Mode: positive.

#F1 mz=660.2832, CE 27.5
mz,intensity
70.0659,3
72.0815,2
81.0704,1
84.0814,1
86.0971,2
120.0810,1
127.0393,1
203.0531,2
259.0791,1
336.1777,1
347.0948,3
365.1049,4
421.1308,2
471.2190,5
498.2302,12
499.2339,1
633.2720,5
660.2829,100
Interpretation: Losses from the precursor: HCN to 633.2720, C6H10O5 to 498.2302. Fragments with one fitting formula: 127.0393 C6H7O3+, 120.0810 C8H10N+, 86.0971 C5H12N+, 84.0814 C5H10N+, 81.0704 C6H9+.

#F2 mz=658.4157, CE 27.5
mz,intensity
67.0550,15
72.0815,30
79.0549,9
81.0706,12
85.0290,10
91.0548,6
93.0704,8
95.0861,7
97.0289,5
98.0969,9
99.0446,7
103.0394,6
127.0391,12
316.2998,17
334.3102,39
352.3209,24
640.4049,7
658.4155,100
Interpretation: Ion formula probably C34H60NO11+. (p = 0.58).
Fragment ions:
658.4155 = C34H60NO11+ (precursor)
640.4049 = C34H58NO10+
352.3209 = C22H42NO2+
334.3102 = C22H40NO+
316.2998 = C22H38N+
127.0391 = C6H7O3+
103.0394 = C4H7O3+
99.0446 = C5H7O2+
98.0969 = C6H12N+
97.0289 = C5H5O2+
95.0861 = C7H11+
93.0704 = C7H9+
91.0548 = C7H7+
85.0290 = C4H5O2+
81.0706 = C6H9+
79.0549 = C6H7+
72.0815 = C4H10N+
67.0550 = C5H7+

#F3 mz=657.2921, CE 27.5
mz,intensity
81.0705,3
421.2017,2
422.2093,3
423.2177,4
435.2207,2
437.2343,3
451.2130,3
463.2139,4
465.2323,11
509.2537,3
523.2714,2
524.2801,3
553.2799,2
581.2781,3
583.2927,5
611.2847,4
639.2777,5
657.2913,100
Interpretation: Ion formula probably C36H41N4O8+. (p = 0.58).
Fragment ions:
657.2913 = C36H41N4O8+ (precursor)
583.2927 = C34H39N4O5+
581.2781 = C34H37N4O5+
524.2801 = C34H38NO4+
509.2537 = C30H37O7+
465.2323 = C34H29N2+
435.2207 = C30H29NO2+•
422.2093 = C24H28N3O4+
421.2017 = C26H29O5+
81.0705 = C6H9+
Chance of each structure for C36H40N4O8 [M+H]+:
Cc1c2[nH]c(c1CCC(=O)O)C=c1[nH]c(c(CCC(=O)O)c1C)=Cc1[nH]c(c(CCC(=O)O)c1C)C=c1[nH]c(c(CCC(=O)O)c1C)=C2 21%
Cc1c2[nH]c(c1CCC(=O)O)C=c1[nH]c(c(CCC(=O)O)c1C)=Cc1[nH]c(c(C)c1CCC(=O)O)C=c1[nH]c(c(CCC(=O)O)c1C)=C2 5%
none of these 74%

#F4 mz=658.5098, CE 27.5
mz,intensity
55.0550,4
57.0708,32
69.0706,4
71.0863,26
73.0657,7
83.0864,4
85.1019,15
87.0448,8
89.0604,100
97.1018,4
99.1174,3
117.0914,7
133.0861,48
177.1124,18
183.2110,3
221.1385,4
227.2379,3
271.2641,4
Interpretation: Tentatively C13-Alcohol-10-ethoxylate, CCCCCCCCCCCCCOCCOCCOCCOCCOCCOCCOCCOCCOCCOCCO or a related isomer (C33H68O11, [M+NH4]+). (p = 0.53).
Fragment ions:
271.2641 = C17H35O2+
177.1124 = C8H17O4+
133.0861 = C6H13O3+
117.0914 = C6H13O2+
97.1018 = C7H13+
89.0604 = C4H9O2+
87.0448 = C4H7O2+
85.1019 = C6H13+
73.0657 = C4H9O+
71.0863 = C5H11+
57.0708 = C4H9+
Chance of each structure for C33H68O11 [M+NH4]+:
C13-Alcohol-10-ethoxylate, CCCCCCCCCCCCCOCCOCCOCCOCCOCCOCCOCCOCCOCCOCCO 38%
CC(C)CCCCCCCCCCOCCOCCOCCOCCOCCOCCOCCOCCOCCOCCO 4%
none of these 58%

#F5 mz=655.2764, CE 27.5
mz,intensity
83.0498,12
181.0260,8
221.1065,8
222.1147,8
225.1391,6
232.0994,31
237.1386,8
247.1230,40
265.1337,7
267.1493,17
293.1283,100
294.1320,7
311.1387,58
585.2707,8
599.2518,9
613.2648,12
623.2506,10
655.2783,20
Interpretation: Losses from the precursor: CH4O to 623.2506. Fragments with one fitting formula: 83.0498 C5H7O+.

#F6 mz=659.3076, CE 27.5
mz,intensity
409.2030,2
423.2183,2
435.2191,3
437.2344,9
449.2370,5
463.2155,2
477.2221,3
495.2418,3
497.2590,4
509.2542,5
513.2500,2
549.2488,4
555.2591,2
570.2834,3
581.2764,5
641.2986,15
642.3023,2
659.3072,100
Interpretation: C36H43N4O8+; most likely C36H42N4O8 as [M+H]+. No structure assigned. Class: Tetrapyrroles and derivatives. (p = 0.81).
Fragment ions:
659.3072 = C36H43N4O8+ (precursor)
641.2986 = C36H41N4O7+
581.2764 = C34H37N4O5+
570.2834 = C30H40N3O8+
555.2591 = C29H37N3O8+•
549.2488 = C32H37O8+
497.2590 = C35H33N2O+
495.2418 = C32H33NO4+•
477.2221 = C34H27N3+•
463.2155 = C31H29NO3+•
449.2370 = C31H31NO2+•
435.2191 = C28H27N4O+
Chance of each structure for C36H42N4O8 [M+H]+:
Cc1c2[nH]c(c1CCC(=O)O)C=c1[nH]c(c(C)c1CCC(=O)O)=Cc1[nH]c(c(C)c1CCC(=O)O)Cc1[nH]c(c(C)c1CCC(=O)O)C2 31%
Cc1c2[nH]c(c1CCC(=O)O)C=C1NC(=Cc3[nH]c(c(CCC(=O)O)c3C)C=c3[nH]c(c(CCC(=O)O)c3C)=C2)CC1(C)CCC(=O)O 12%
CC1=C(CCC(=O)O)C2Cc3[nH]c(c(CCC(=O)O)c3C)C=c3[nH]c(c(CCC(=O)O)c3C)=Cc3[nH]c(c(CCC(=O)O)c3C)C=C1N2 10%
Cc1c2[nH]c(c1CCC(=O)O)C=c1[nH]c(c(CCC(=O)O)c1C)=Cc1[nH]c(c(CCC(=O)O)c1C)Cc1[nH]c(c(CCC(=O)O)c1C)C2 9%
Cc1c2[nH]c(c1CCC(=O)O)C=c1[nH]c(c(CCC3OO3)c1C)=Cc1[nH]c(c(CCC(=O)O)c1C)Cc1[nH]c(c(CCC(=O)O)c1C)C2 5%
none of these 33%

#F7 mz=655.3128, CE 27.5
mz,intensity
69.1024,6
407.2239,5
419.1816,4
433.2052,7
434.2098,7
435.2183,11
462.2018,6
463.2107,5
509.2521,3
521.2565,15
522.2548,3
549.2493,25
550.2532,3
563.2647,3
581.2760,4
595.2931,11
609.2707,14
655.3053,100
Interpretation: Losses from the precursor: C2H6O to 609.2707, C2H4O2 to 595.2931.

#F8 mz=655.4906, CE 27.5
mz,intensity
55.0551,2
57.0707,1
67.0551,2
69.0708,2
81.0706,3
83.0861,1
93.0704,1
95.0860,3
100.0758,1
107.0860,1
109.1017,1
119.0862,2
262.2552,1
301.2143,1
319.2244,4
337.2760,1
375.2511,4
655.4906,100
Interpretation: C39H68NaO6+; most likely C39H68O6 as [M+Na]+. No structure assigned. (p = 0.84).
Fragment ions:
655.4906 = C39H68NaO6+ (precursor)
375.2511 = C21H36NaO4+
319.2244 = C18H32NaO3+
301.2143 = C18H30NaO2+
119.0862 = C9H11+
109.1017 = C8H13+
107.0860 = C8H11+
95.0860 = C7H11+
93.0704 = C7H9+
83.0861 = C6H11+
81.0706 = C6H9+
69.0708 = C5H9+
67.0551 = C5H7+
57.0707 = C4H9+
55.0551 = C4H7+
